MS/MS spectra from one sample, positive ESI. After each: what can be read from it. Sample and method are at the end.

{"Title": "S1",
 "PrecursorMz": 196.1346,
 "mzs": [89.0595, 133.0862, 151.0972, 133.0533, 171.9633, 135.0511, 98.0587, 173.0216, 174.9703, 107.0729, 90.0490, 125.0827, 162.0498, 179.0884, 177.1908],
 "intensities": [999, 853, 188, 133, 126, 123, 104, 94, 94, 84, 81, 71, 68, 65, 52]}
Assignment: Ion formula probably C11H18NO2+. Possibly formed in the source. RT 2.1 min.

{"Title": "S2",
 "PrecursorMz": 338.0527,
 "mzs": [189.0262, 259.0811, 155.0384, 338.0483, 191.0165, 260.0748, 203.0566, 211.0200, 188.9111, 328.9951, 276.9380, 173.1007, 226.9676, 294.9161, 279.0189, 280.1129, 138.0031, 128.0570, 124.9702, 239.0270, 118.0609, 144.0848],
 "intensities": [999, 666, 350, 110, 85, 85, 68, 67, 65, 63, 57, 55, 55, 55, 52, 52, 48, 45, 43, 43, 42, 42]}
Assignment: [M+H]+ of C8H15N7O2S3, probably famotidine, NC(N)=Nc1nc(CSCCC(N)=NS(N)(=O)=O)cs1. Estimated probability 0.90. RT 2.2 min.
Peaks:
m/z 338.0483 C8H16N7O2S3+ (precursor)
m/z 260.0748 C7H14N7S2+ (loss of CH2O2S)
m/z 189.0262 C5H9N4S2+ (*SCc1csc(N=C(N)N)n1)
m/z 155.0384 C5H7N4S+ (*Cc1csc(N=C(N)N)n1)
m/z 138.0031 C3H8NOS2+
m/z 118.0609 C3H8N3O2+
Ranked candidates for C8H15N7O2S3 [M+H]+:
famotidine, NC(N)=Nc1nc(CSCCC(N)=NS(N)(=O)=O)cs1: 0.90
something else: 0.10

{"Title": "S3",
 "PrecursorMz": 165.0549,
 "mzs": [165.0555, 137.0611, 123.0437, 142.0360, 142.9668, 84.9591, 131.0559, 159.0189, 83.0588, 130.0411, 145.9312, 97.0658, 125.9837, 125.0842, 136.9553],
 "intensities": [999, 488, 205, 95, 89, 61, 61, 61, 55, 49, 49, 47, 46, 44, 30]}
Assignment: Ion formula probably C9H9O3+. RT 2.3 min.

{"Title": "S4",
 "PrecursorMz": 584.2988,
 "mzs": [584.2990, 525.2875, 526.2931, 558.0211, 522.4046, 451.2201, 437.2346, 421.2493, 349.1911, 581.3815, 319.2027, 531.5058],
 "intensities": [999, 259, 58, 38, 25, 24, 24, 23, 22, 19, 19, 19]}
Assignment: No confident formula. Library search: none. RT 3.1 min.

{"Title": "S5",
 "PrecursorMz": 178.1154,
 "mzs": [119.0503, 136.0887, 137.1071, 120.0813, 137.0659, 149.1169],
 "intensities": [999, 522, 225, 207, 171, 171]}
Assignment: No confident formula. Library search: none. RT 10.4 min.

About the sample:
Species: Homo sapiens
Mass spectrometer: maXis
Study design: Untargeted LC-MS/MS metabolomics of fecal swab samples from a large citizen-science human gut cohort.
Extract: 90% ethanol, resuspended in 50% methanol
Clinical group: healthy
Material: feces
Study: AmericanGut3K dataset
MassIVE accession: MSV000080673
